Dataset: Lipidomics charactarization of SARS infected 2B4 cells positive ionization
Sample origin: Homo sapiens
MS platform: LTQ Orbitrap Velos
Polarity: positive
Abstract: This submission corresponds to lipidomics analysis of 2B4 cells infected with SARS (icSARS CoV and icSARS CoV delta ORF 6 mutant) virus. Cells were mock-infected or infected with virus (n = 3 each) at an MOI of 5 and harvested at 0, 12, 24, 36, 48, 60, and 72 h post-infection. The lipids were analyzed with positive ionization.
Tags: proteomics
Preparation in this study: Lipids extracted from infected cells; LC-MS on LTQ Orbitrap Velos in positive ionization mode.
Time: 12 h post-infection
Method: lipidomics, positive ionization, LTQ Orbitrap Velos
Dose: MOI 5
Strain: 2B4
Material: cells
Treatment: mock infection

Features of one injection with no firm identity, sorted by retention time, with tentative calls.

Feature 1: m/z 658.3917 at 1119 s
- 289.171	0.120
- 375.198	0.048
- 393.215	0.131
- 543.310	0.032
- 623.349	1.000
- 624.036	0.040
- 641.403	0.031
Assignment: Composition C37H56NO9+; not identified further. A better scan would help confirm this.

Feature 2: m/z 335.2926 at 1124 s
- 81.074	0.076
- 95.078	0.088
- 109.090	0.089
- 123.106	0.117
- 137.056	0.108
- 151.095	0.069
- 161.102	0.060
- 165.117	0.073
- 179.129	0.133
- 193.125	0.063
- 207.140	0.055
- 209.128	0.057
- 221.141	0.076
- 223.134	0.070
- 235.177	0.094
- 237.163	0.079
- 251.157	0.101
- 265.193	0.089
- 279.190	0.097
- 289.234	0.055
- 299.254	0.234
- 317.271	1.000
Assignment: Composition C22H39O2+; not identified further. A better scan would help confirm this. Some main peaks are unassigned, so the spectrum may be mixed.

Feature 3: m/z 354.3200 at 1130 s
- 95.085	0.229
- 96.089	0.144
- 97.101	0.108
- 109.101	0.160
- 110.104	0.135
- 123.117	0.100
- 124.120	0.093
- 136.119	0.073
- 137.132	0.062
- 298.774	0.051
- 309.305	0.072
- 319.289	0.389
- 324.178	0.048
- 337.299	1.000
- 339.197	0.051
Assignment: By mass alone: 137.132 C10H17+, 123.117 C9H15+, 109.101 C8H13+, 97.101 C7H13+, 95.085 C7H11+.

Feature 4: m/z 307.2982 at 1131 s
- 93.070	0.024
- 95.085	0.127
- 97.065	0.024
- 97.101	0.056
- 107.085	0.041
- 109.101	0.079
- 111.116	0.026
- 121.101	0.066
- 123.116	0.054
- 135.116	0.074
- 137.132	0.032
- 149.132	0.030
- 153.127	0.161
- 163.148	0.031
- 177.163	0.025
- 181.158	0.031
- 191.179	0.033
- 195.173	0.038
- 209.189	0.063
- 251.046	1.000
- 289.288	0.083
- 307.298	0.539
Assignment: By mass alone: 153.127 C10H17O+, 135.116 C10H15+, 121.101 C9H13+, 109.101 C8H13+, 95.085 C7H11+.

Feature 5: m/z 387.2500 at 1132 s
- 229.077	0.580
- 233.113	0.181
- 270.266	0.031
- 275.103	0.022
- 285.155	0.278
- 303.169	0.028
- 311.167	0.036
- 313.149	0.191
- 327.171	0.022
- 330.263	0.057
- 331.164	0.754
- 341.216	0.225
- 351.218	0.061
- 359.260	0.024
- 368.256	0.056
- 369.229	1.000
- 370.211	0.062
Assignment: Tentative composition C24H35O4+. A better scan would help confirm this. Some main peaks are unassigned, so the spectrum may be mixed.

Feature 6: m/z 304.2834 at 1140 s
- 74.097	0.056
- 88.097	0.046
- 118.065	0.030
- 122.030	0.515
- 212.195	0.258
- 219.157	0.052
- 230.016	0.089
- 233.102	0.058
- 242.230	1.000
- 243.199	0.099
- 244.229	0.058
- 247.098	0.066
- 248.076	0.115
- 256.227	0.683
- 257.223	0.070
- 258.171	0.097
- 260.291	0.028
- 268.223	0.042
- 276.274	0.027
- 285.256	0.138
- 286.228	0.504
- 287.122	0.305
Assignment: Tentative composition C17H38NO3+. Some main peaks are unassigned, so the spectrum may be mixed.

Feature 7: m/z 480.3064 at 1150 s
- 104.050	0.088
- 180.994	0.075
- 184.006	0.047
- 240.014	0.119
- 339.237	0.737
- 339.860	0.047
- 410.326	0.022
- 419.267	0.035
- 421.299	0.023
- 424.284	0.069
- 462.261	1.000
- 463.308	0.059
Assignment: Composition C23H47NO7P+; not identified further. A better scan would help confirm this.

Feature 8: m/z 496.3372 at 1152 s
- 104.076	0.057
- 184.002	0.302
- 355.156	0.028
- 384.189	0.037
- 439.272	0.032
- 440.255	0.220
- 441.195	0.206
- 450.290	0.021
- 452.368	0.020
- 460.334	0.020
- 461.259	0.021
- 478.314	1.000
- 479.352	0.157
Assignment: Tentative composition C24H51NO7P+. Some main peaks are unassigned, so the spectrum may be mixed.

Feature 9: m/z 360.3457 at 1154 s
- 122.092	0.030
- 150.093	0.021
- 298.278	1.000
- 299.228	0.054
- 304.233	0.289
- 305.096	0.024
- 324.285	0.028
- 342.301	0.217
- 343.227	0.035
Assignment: Tentative composition C21H46NO3+.

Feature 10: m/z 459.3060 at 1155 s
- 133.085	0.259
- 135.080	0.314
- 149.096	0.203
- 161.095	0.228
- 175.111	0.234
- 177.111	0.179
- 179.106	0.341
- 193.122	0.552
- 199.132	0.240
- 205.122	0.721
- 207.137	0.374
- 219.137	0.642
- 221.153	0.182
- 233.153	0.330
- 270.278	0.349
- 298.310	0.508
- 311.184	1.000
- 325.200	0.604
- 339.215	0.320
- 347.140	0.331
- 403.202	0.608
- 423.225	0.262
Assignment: By mass alone: 149.096 C10H13O+, 135.080 C9H11O+, 133.085 C6H13O3+. Ranked ion formulas (unconfirmed): C26H44NaO5+, score 0.14.

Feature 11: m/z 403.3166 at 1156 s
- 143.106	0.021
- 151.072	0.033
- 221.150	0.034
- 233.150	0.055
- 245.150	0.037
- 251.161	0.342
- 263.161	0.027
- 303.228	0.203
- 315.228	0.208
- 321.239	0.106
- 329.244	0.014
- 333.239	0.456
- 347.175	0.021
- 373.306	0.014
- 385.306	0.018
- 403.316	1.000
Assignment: Ranked ion formulas (unconfirmed): C24H44NaO3+, score 0.22.

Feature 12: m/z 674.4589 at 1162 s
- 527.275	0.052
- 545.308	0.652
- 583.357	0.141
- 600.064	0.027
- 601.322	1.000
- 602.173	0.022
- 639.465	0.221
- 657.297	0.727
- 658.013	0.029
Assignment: Tentative composition C39H64NO8+. A better scan would help confirm this. Some main peaks are unassigned, so the spectrum may be mixed.

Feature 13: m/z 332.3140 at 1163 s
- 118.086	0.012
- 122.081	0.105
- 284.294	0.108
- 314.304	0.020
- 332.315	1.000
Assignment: Mass differences fit H2O to 314.304. Peaks explained: 284.294 C18H38NO+, 122.081 C4H12NO3+. Tentative composition C19H42NO3+. Confidence 0.62.

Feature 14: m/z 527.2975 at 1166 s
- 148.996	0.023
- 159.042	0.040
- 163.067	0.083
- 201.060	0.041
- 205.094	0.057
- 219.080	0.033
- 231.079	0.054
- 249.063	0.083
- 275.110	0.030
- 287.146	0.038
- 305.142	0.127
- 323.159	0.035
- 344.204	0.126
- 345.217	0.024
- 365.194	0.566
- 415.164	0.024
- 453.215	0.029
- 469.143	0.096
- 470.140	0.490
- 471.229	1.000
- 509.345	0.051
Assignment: Tentative composition C31H43O7+. A better scan would help confirm this. Some main peaks are unassigned, so the spectrum may be mixed.

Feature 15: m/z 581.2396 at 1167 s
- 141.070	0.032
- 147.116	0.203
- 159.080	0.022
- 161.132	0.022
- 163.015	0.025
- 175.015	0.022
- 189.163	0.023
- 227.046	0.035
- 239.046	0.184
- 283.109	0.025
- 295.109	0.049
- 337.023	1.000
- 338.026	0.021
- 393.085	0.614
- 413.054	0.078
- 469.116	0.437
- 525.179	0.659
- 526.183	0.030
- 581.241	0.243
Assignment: Mass differences fit C4H8 to 525.179. By mass alone: 147.116 C11H15+. Ranked ion formulas (unconfirmed): C29H43O8P2+, score 0.15; C23H42NaO15+, score 0.09.
